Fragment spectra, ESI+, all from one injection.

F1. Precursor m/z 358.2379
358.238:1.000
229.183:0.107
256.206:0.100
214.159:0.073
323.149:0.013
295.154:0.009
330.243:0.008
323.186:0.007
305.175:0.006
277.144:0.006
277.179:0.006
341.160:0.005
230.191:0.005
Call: Tentative formulas, best first: C22H32NO3+ (64% of fragment height). Top candidate: [M+H]+ of C22H31NO3. Assuming C22H32NO3+: peaks explained: 330.243 C21H32NO2+, 256.206 C18H26N+, 230.191 C16H24N+, 214.159 C15H20N+. Elutes at 421 s.

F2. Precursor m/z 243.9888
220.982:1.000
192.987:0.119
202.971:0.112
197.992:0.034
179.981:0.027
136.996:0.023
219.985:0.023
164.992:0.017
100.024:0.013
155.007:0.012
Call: Likely inorganic or metal-containing ion. Estimated probability 0.80. Elutes at 35 s.

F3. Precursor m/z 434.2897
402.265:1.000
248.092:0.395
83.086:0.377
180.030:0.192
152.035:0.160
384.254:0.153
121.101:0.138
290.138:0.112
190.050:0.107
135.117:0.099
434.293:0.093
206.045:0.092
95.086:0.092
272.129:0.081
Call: Tentative composition C25H40NO5+. Estimated probability 0.58. Elutes at 629 s.
Annotated peaks: 83.086 = C6H11+; 95.086 = C7H11+; 121.101 = C9H13+; 135.117 = C10H15+; 152.035 = C7H6NO3+; 180.030 = C8H6NO4+; 190.050 = C10H8NO3+; 206.045 = C10H8NO4+; 248.092 = C13H14NO4+; 290.138 = C16H20NO4+; 384.254 = C24H34NO3+ (loss of CH6O2); 402.265 = C24H36NO4+ (loss of CH4O); 434.293 = precursor

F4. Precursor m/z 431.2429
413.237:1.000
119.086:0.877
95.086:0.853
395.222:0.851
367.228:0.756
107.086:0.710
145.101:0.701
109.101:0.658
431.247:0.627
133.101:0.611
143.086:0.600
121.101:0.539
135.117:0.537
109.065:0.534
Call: Ion C25H35O6+, likely [M+H]+ of C25H34O6; structure open. Estimated probability 0.83. Elutes at 522 s.
Annotated peaks: 95.086 = C7H11+; 107.086 = C8H11+; 109.065 = C7H9O+; 109.101 = C8H13+; 119.086 = C9H11+; 121.101 = C9H13+; 133.101 = C10H13+; 135.117 = C10H15+; 143.086 = C11H11+; 145.101 = C11H13+; 395.222 = C25H31O4+ (loss of 2 H2O); 431.247 = precursor

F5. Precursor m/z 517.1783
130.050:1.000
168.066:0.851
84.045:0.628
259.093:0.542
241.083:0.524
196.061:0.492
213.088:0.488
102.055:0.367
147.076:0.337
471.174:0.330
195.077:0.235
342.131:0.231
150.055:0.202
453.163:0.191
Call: Tentative composition C20H29N4O12+. Likely class: Carboxylic acids and derivatives. Estimated probability 0.80. Elutes at 58 s.
Annotated peaks: 84.045 = C4H6NO+; 102.055 = C4H8NO2+; 130.050 = C5H8NO3+; 147.076 = C5H11N2O3+; 150.055 = C8H8NO2+; 168.066 = C8H10NO3+; 195.077 = C9H11N2O3+; 196.061 = C9H10NO4+; 213.088 = C9H13N2O4+; 241.083 = C10H13N2O5+; 259.093 = C10H15N2O6+; 342.131 = C14H20N3O7+; 453.163 = C19H25N4O9+ (loss of CH2O2 + H2O); 471.174 = C19H27N4O10+ (loss of CH2O2)

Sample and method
Source given for the study: environmental samples
Instrument: Q Exactive
Preparation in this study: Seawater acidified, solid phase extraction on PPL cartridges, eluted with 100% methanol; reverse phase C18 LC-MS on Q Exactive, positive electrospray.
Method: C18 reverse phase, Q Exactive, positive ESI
Extract: solid phase extraction (PPL), methanol
Material: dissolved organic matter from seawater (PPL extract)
Dataset: Lab ETNP 2017 and 2018
